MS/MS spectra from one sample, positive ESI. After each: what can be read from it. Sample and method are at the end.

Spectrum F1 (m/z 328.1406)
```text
(311.1304 : 23)
(310.1307 : 100) = C15H20NO6+ (loss of H2O)
(292.1292 : 13)
(264.1260 : 14)
(246.1113 : 12)
(178.0869 : 19) = C10H12NO2+
(149.0603 : 37) = C9H9O2+
(129.0717 : 13)
(120.0806 : 12) = C8H10N+
(97.0296 : 12) = C5H5O2+
```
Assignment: Ion formula C15H22NO7+; adduct and structure open. This scan alone may not settle the call. Confidence 0.97. Observed at 90 s.

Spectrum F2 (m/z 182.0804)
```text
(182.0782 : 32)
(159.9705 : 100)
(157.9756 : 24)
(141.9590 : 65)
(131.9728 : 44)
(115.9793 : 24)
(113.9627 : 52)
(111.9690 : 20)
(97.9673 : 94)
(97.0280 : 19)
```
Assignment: Likely inorganic or metal-containing ion. This scan alone may not settle the call. Confidence 0.78. Observed at 96 s.

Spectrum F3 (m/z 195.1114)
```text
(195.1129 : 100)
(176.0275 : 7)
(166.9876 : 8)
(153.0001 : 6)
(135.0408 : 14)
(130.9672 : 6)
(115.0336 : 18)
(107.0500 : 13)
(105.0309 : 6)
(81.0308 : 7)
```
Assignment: No annotation. Observed at 96 s.

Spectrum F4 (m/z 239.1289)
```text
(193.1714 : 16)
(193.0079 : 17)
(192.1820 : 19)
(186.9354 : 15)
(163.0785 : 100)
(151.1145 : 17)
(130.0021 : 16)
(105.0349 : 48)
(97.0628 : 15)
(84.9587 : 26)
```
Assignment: Ion formula C13H19O4+; adduct and structure open. This scan alone may not settle the call. Some main peaks are unassigned, so the spectrum may be mixed. Observed at 96 s.

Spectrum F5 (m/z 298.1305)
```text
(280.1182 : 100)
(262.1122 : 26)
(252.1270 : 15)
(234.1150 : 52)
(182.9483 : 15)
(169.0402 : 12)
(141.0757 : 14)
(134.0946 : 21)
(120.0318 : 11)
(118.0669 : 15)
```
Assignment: Ion formula C14H20NO6+; adduct and structure open. This scan alone may not settle the call. Observed at 96 s.

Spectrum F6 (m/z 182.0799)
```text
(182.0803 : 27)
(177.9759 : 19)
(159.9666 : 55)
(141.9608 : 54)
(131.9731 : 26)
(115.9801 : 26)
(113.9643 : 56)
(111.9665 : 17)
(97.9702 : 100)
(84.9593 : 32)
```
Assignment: Likely inorganic or metal-containing ion. This scan alone may not settle the call. Confidence 0.78. Observed at 94 s.

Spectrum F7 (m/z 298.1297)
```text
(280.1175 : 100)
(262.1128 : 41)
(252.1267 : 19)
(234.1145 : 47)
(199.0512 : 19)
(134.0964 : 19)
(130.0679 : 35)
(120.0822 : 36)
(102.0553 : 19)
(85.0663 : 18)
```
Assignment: Ion formula C14H20NO6+; adduct and structure open. Observed at 98 s.

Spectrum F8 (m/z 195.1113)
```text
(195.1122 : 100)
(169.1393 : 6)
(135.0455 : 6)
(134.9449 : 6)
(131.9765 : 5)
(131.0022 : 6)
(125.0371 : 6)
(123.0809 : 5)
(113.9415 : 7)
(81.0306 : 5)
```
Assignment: Tentative composition C8H16N2NaO2+. Another ion of the same compound would help confirm this. Observed at 94 s.

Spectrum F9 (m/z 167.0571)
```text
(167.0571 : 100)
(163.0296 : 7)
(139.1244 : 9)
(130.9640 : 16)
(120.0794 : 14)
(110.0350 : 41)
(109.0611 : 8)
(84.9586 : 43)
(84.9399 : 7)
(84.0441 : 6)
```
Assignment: Tentative composition C6H7N4O2+. Observed at 91 s.

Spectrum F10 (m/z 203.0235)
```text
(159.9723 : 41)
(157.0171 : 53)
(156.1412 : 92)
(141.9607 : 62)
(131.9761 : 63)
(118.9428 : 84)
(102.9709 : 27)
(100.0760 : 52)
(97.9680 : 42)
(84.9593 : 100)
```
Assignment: Losses from the precursor: CH2O2 to 157.0171. Observed at 98 s.

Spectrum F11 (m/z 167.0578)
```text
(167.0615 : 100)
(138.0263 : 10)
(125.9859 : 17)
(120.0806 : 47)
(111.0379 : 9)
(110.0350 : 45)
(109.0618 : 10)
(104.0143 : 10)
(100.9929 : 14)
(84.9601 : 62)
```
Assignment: By mass alone: 110.0350 C4H4N3O+. Observed at 90 s.

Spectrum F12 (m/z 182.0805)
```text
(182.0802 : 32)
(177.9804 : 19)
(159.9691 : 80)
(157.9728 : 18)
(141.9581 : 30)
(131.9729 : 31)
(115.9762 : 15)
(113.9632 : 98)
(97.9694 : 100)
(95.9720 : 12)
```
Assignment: Likely inorganic or metal-containing ion. Confidence 0.80. Observed at 95 s.

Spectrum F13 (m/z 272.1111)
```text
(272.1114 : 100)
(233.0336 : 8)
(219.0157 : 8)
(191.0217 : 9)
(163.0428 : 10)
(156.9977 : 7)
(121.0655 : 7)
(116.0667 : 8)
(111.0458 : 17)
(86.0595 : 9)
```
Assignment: Ion formula C10H19NNaO6+; adduct and structure open. Another ion of the same compound would help confirm this. Observed at 90 s.

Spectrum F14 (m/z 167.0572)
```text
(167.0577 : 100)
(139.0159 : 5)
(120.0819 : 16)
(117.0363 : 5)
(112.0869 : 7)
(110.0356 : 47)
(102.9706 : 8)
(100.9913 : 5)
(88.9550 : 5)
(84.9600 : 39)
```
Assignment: Tentatively 1-Methylxanthine, Cn1c(=O)[nH]c2nc[nH]c2c1=O (C6H6N4O2, [M+H]+). Observed at 91 s.

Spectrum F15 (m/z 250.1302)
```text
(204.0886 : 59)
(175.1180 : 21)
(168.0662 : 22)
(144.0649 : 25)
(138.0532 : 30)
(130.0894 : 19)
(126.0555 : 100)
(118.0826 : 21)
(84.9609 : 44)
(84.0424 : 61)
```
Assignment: Ion formula C10H20NO6+; adduct and structure open. This scan alone may not settle the call. Observed at 89 s.

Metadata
Organism or sample type: Homo sapiens
Mass spectrometer: maXis
Preparation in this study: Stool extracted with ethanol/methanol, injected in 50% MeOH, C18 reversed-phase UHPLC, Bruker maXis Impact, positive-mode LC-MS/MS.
Material: stool
Clinical group: rotavirus vaccine responder
Recent antibiotic use: <1 week
Extract: ethanol extraction
Project: CMI - UVA Fecal Metabolomics 10.11.2018
